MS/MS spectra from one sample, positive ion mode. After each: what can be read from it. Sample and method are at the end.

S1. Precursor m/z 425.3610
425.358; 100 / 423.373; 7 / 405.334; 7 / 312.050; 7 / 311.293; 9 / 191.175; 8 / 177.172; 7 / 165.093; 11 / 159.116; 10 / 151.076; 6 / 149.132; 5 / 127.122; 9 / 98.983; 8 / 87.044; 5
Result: Tentative composition C24H50NaO4+. Another ion of the same compound would help confirm this. It comes off at 441 s.

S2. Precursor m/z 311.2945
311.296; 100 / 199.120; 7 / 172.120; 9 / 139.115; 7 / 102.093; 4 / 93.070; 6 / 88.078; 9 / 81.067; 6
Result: Tentative composition C20H39O2+. It comes off at 442 s.

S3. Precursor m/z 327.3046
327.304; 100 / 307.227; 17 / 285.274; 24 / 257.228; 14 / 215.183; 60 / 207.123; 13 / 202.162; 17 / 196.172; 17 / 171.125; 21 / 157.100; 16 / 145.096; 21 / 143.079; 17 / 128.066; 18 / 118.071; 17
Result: No confident match or formula. It comes off at 448 s.

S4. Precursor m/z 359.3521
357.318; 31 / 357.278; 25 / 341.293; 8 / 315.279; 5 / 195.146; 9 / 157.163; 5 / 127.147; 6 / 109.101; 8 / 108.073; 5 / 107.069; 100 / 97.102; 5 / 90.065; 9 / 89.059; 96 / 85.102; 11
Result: Likely formula C22H46O3 ([M+H]+, ion C22H47O3+). A better scan would help confirm this. It comes off at 450 s.
Annotated peaks: 85.102 = C6H13+ | 97.102 = C7H13+ | 107.069 = C4H11O3+ | 109.101 = C8H13+
Structure candidates for C22H46O3 [M+H]+, most likely first: 0.39 2-(2-octadecoxyethoxy)ethanol, CCCCCCCCCCCCCCCCCCOCCOCCO | 0.04 2-[2-(16-methylheptadecoxy)ethoxy]ethanol, CC(C)CCCCCCCCCCCCCCCOCCOCCO | 0.57 something else

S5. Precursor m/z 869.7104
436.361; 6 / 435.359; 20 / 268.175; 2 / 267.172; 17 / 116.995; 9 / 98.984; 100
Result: Likely formula C24H51O4P ([2M+H]+, ion C48H103O8P2+). Another ion of the same compound would help confirm this. It comes off at 453 s.
Annotated peaks: 98.984 = H4O4P+ | 267.172 = C12H28O4P+ | 435.359 = C24H52O4P+

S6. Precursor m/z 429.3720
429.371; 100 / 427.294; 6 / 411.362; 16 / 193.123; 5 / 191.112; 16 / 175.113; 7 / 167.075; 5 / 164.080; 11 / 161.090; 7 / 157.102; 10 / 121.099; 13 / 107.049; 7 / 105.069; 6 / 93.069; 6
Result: Ion formula C29H49O2+; adduct and structure open. It comes off at 456 s.

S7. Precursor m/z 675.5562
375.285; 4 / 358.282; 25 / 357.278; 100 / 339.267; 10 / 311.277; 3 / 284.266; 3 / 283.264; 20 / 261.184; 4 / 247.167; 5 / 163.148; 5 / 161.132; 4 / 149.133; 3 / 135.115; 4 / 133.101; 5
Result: Likely formula C42H74O6 ([M+H]+, ion C42H75O6+). Class: Steroids and steroid derivatives. It comes off at 459 s.
Annotated peaks: 133.101 = C10H13+ | 163.148 = C12H19+ | 261.184 = C17H25O2+ | 283.264 = C18H35O2+ | 339.267 = C24H35O+ | 357.278 = C24H37O2+
Structure candidates for C42H74O6 [M+H]+, most likely first: 0.08 CCCCCCC(O)CCCCCCCCCCC(=O)OC1CCC2(C)C(CCC3C2CC(O)C2(C)C(C(C)CCC(=O)O)CCC32)C1 (in silico) | 0.06 CCCCCCC(O)CCCCCCCCCCC(=O)OC1CCC2(C)C(C1)CC(O)C1C2CCC2(C)C(C(C)CCC(=O)O)CCC12 (in silico) | 0.86 something else

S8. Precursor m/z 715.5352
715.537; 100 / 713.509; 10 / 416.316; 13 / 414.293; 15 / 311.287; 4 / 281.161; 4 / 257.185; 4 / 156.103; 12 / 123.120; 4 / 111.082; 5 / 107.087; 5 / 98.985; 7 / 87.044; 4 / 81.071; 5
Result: Tentative composition C38H76NaO10+. Another ion of the same compound would help confirm this. It comes off at 460 s.

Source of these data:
Sample origin: Homo sapiens
Instrument: maXis
Extract: 90% ethanol-water
Material: feces (swab extract)
Dataset: AMG Veg 500 09222016
